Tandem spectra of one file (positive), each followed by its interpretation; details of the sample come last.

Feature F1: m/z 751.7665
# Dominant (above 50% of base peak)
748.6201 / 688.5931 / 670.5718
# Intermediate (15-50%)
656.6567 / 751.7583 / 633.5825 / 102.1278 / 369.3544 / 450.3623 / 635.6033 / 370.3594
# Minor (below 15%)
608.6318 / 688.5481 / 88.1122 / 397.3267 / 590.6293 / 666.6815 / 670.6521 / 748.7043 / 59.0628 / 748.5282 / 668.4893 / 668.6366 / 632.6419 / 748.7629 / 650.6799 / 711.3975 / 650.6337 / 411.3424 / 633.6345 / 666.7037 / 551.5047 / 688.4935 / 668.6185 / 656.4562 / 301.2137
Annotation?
Low-mass fragments fit 102.1278 C6H16N+, 88.1122 C5H14N+. Retention 8.9 min.

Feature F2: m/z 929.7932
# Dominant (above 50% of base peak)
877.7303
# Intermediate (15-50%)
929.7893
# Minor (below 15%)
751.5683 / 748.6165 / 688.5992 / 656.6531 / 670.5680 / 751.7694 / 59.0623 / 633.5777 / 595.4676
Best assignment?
Ion formula probably C57H105N2O7+. This ion alone may not settle the call. Much of the strong signal is not assigned to this ion. Retention 8.9 min.

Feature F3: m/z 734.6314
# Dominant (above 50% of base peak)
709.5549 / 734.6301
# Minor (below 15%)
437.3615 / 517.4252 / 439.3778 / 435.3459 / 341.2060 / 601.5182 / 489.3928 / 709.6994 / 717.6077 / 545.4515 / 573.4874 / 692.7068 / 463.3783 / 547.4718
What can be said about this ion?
The ion is C45H84NO6+. Retention 8.9 min.

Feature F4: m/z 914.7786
# Dominant (above 50% of base peak)
854.7355 [C55H98O6+•] / 879.7434 [C57H99O6+ loss of H2O + NH3]
# Intermediate (15-50%)
914.7780 [C57H104NO7+ (precursor)] / 889.7654
# Minor (below 15%)
597.4897 [C39H65O4+] / 599.4985 / 576.5067 / 598.4924 / 860.7334 [C53H98NO7+ loss of C4H6] / 574.4950 / 601.5176 [C39H69O4+] / 575.5027 [C37H67O4+] / 889.6740 / 600.5091 / 836.7238 / 573.4935 / 572.4820 / 734.6319 / 261.2214 / 896.7690 / 571.4700
Best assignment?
Ion C57H104NO7+, likely [M+NH4]+ of C57H100O7; structure open. This scan alone may not settle the call. Estimated probability 0.74. Retention 8.9 min.

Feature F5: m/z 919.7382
# Dominant (above 50% of base peak)
919.7363 [C57H100NaO7+ (precursor)] / 879.7457 [C57H99O6+ loss of HNaO]
# Intermediate (15-50%)
854.7311 / 914.7751
# Minor (below 15%)
889.7599 / 889.6919 [C55H94NaO7+ loss of C2H6] / 599.5024 / 597.4872 / 601.5255 / 576.5048 / 914.6937 / 860.7300 / 861.7338 / 896.7660 / 598.4891 / 600.5144 / 915.6995 / 574.4878 / 836.7186
Best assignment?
Ion formula probably C57H100NaO7+. Retention 8.9 min.

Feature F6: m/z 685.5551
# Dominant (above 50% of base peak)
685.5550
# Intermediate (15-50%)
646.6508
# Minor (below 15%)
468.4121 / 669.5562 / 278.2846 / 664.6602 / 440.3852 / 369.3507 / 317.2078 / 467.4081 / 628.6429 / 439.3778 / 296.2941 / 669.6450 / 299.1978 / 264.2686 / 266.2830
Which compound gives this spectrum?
Ion formula probably C45H74NaO3+. This ion alone may not settle the call. Retention 9.0 min.

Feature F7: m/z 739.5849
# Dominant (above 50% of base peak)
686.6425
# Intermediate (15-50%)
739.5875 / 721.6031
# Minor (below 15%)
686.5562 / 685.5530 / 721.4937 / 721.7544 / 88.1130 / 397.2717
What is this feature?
The ion is C45H80NaO6+. This ion alone may not settle the call. Much of the strong signal is not assigned to this ion. Retention 9.0 min.

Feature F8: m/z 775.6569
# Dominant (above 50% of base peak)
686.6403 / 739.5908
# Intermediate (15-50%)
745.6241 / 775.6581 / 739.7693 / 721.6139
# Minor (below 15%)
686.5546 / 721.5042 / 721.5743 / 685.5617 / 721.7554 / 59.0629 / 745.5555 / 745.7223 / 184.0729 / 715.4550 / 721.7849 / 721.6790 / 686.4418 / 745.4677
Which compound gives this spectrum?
Ion formula probably C47H87N2O6+. This ion alone may not settle the call. Retention 9.0 min.

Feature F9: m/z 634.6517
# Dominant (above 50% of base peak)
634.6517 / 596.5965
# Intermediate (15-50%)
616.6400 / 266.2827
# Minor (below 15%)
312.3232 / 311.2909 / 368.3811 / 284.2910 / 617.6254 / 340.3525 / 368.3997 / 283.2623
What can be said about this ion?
Ion formula probably C42H84NO2+. Retention 9.0 min.

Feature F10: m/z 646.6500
# Dominant (above 50% of base peak)
646.6506 [C43H84NO2+ (precursor)] / 634.6499
# Intermediate (15-50%)
596.5984 / 370.3558 / 278.2845 [C19H36N+] / 369.3526 / 266.2843 [C18H36N+] / 616.6393 [C42H82NO+ loss of CH2O]
# Minor (below 15%)
264.2685 [C18H34N+] / 368.3873 [C24H50NO+] / 634.4536 / 628.6472 / 368.3383 / 292.2982 [C20H38N+] / 296.2934 [C19H38NO+] / 634.5076 / 311.2971 / 367.3374 / 277.2178 / 634.5426 / 312.3248 / 282.2772 / 284.2921 / 340.3653 / 628.6259 / 161.1333 / 278.2208 / 147.1164
Identity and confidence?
Ion C43H84NO2+, likely [M+H-H2O]+ of C43H85NO3; structure open. Estimated probability 0.75. Retention 9.0 min.

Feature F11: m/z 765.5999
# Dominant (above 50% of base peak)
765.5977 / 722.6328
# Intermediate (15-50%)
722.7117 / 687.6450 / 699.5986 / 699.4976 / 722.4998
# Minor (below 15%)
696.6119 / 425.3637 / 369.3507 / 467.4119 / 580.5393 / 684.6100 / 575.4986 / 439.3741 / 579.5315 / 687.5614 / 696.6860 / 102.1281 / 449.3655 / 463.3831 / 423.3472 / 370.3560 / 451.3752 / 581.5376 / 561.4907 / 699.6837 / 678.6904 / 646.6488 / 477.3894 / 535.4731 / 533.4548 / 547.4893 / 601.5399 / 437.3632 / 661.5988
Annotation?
Ion formula probably C47H82NaO6+. This ion alone may not settle the call. Much of the strong signal is not assigned to this ion. Retention 9.0 min.

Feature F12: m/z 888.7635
# Dominant (above 50% of base peak)
853.7281 [C55H97O6+ loss of H2O + NH3]
# Intermediate (15-50%)
888.7660 [C55H102NO7+ (precursor)]
# Minor (below 15%)
597.4872 / 575.5029 [C37H67O4+] / 573.4890 / 835.7186 / 571.4719 / 765.5933 / 577.5186
What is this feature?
Ion C55H102NO7+, likely [M+NH4]+ of C55H98O7; structure open. Likely class: Glycerolipids. Estimated probability 0.99. Retention 9.0 min.

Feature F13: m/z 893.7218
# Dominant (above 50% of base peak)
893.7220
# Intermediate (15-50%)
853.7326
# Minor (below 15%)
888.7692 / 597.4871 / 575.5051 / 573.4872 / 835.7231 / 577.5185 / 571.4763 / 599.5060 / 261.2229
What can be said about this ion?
The ion is C55H98NaO7+. This ion alone may not settle the call. Retention 9.0 min.

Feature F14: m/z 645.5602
# Dominant (above 50% of base peak)
369.3521 [C27H45+] / 367.3352 [C27H43+] / 645.5580 [C45H73O2+ (precursor)]
# Intermediate (15-50%)
367.2643 [C25H35O2+]
# Minor (below 15%)
277.2154 [C18H29O2+] / 147.1159 [C11H15+] / 161.1326 [C12H17+] / 159.1152 / 243.2131 / 322.3111 / 175.1463 / 135.1159 / 259.2393 / 145.1017 / 149.1317 / 233.2273 / 189.1648 / 133.1005
What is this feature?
Tentatively the lipid CE 18:4 (C45H72O2, [M+H]+). Estimated probability 0.59. Retention 9.1 min.

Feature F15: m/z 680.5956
# Dominant (above 50% of base peak)
369.3519 [C27H45+] / 645.5617 [C45H73O2+ loss of H2O + NH3] / 663.4531
# Intermediate (15-50%)
367.3370 [C27H43+]
# Minor (below 15%)
607.3914 / 551.3320 / 495.2657 / 277.2174 [C18H29O2+] / 367.2639 [C25H35O2+] / 662.6788 / 161.1316 / 645.4828 / 59.0623 / 287.2740 / 243.2114
What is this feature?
Ion C45H78NO3+, likely [M+NH4]+ of C45H74O3; structure open. Estimated probability 0.99. Retention 9.1 min.

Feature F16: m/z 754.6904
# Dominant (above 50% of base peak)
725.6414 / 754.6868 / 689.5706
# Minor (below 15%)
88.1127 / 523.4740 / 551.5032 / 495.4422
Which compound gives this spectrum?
The ion is C46H92NO6+. This scan alone may not settle the call. Much of the strong signal is not assigned to this ion. Retention 9.1 min.

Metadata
This injection: method: QTOF positive mode; run type: pooled QC
Title: Metabolomics Workbench ST000681 - GNPS - Retinal tissue knockout to study efflux of cholesterol (AGCA1/G1 double KO - TY and LysM cre)
Tags: Metabolomics Workbench, ST000681, MS analysis
Repository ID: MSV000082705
